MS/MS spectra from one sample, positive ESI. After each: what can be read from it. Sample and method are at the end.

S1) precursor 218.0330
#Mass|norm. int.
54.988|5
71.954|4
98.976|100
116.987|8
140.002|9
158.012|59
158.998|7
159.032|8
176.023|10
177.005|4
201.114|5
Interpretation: Likely calcium adduct ion: CaC6H12NO5+. Eluted at 695 s.

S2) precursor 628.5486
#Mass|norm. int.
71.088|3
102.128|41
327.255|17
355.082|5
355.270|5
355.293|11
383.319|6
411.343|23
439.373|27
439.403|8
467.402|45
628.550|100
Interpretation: Composition C37H74NO6+; not identified further. This scan alone may not settle the call. Eluted at 645 s.

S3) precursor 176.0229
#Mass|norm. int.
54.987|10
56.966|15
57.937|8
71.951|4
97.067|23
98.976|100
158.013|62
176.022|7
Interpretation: Likely calcium adduct ion: CaC4H10NO4+. Eluted at 587 s.

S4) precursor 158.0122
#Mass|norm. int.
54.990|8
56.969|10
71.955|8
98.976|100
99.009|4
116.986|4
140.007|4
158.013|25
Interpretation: Reads as inorganic or metal-containing ion. Eluted at 587 s.

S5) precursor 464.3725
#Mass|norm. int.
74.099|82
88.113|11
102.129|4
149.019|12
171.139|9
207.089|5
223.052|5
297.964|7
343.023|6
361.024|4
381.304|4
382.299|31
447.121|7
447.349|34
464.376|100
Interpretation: Best ion formula, uncertain: C28H50NO4+. This scan alone may not settle the call. Eluted at 687 s.

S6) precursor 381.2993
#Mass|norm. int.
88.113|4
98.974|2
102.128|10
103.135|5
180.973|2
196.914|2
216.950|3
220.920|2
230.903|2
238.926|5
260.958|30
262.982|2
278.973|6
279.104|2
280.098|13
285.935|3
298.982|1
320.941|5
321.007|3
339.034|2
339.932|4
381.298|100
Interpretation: By mass alone: 102.128 C6H16N+, 88.113 C5H14N+. Formula: undetermined. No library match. Eluted at 610 s.

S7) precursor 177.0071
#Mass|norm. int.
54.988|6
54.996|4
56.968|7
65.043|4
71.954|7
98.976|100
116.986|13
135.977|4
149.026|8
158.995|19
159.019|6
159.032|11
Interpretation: Reads as metal adduct ion. Eluted at 576 s.

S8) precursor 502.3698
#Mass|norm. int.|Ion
88.113|100|
102.129|4|
133.091|6|
165.089|3|
201.160|5|
313.281|6|
327.252|20|C19H35O4+ loss of C8H17NO3
341.230|31|C19H33O5+ loss of C8H19NO2
341.262|31|
359.227|3|
467.409|14|
485.321|5|
Interpretation: Best ion formula, uncertain: C27H52NO7+. Eluted at 672 s.

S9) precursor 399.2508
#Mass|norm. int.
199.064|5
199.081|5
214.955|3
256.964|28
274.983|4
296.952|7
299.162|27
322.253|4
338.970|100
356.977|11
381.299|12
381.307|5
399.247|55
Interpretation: Best ion formula, uncertain: C18H40O7P+. Much of the strong signal is not assigned to this ion. Eluted at 519 s.

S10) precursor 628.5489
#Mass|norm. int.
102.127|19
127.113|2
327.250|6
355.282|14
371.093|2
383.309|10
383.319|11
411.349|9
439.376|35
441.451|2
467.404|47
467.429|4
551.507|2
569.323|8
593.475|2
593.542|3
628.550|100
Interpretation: Composition C37H74NO6+; not identified further. Eluted at 593 s.

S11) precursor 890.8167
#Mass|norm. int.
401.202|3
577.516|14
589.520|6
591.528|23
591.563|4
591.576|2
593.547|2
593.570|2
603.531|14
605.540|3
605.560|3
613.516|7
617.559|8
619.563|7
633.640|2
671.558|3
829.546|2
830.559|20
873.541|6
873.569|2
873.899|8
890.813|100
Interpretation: Composition C56H108NO6+; not identified further. Eluted at 650 s.

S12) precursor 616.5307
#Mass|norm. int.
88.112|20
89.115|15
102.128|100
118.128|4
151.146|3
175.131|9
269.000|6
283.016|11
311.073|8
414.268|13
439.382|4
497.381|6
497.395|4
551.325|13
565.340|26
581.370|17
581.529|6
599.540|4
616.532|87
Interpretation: By mass alone: 102.128 C6H16N+, 88.112 C5H14N+. Formula: undetermined. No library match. Eluted at 664 s.

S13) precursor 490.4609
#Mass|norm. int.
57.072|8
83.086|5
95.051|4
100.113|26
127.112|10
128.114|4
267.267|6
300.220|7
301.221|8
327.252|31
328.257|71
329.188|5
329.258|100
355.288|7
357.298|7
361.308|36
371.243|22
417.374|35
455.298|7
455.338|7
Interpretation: By mass alone: 100.113 C6H14N+, 83.086 C6H11+. Formula: undetermined. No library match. Eluted at 512 s.

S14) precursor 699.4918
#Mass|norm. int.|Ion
309.127|4|
309.198|2|
579.537|17|C35H72NaO4+ loss of C2HO4P
579.585|1|
580.368|1|
595.203|2|
601.517|25|C37H70NaO4+ loss of H3PO4
617.203|1|
639.200|1|
697.223|1|
699.493|100|precursor
Interpretation: C37H73NaO8P+; most likely C37H73O8P as [M+Na]+. No structure assigned. Class: Glycerophospholipids. Eluted at 585 s.

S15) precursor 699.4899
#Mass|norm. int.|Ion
309.130|2|
579.531|20|C35H72NaO4+ loss of C2HO4P
601.517|26|C37H70NaO4+ loss of H3PO4
699.491|100|precursor
Interpretation: Tentatively the lipid PA 34:0 (C37H73O8P, [M+Na]+). Eluted at 796 s.

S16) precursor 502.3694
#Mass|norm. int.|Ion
57.074|5|
88.113|90|
95.087|3|
127.112|9|C8H15O+
141.091|3|
229.178|8|
313.201|6|C17H29O5+ loss of C10H23NO2
313.236|18|C18H33O4+ loss of C9H19NO3
313.274|7|C19H37O3+ loss of C8H15NO4
323.228|3|
327.253|83|C19H35O4+ loss of C8H17NO3
341.232|99|C19H33O5+ loss of C8H19NO2
341.268|64|C20H37O4+ loss of C7H15NO3
355.284|31|C21H39O4+ loss of C6H13NO3
359.211|5|
383.320|5|
467.412|43|
485.351|15|C27H49O7+ loss of NH3
485.419|4|
502.373|100|precursor
Interpretation: Best ion formula, uncertain: C27H52NO7+. Eluted at 726 s.

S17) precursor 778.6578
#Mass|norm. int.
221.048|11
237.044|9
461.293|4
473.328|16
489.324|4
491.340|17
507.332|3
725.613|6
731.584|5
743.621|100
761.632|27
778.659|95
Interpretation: Losses from the precursor: NH3 to 761.632, H2O + NH3 to 743.621. Formula: undetermined. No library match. Eluted at 728 s.

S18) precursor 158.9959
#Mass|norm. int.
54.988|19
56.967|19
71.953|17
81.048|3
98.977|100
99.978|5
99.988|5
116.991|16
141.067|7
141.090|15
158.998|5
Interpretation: Reads as inorganic or metal-containing ion. Eluted at 695 s.

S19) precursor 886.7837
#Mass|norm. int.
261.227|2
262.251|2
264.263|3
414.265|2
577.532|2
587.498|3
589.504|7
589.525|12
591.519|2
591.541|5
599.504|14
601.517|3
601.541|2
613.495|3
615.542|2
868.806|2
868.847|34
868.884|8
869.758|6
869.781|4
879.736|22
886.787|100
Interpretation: Composition C56H104NO6+; not identified further. This scan alone may not settle the call. Eluted at 626 s.

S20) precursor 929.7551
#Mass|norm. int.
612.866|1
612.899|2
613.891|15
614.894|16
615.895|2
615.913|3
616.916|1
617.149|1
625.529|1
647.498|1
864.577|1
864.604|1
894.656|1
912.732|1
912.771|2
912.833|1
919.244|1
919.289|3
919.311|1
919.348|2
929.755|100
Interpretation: Composition C59H102NaO6+; not identified further. This ion alone may not settle the call. Eluted at 627 s.

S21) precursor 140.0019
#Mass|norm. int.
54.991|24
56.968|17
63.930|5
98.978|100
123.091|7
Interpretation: Reads as inorganic or metal-containing ion. Eluted at 586 s.

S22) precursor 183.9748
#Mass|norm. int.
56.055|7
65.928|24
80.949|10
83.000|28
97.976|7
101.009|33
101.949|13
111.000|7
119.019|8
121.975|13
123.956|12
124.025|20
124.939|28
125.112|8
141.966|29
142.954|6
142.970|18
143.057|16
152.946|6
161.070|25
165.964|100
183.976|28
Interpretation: Reads as inorganic or metal-containing ion. Eluted at 690 s.

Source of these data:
Organism: Homo sapiens
Study design: Human vitreous was collected during surgery from patients with different eye diseases and profiled for amino acids and lipids. The design compares diagnosis groups: epiretinal membrane, proliferative diabetic retinopathy and retinal detachment. No treatments were applied.
Material: vitreous body
Method: positive mode
Clinical group: retinal detachment
Title: Metabolomics Workbench ST000699 - GNPS - Human vitreous amino acid & lipid analysis
MassIVE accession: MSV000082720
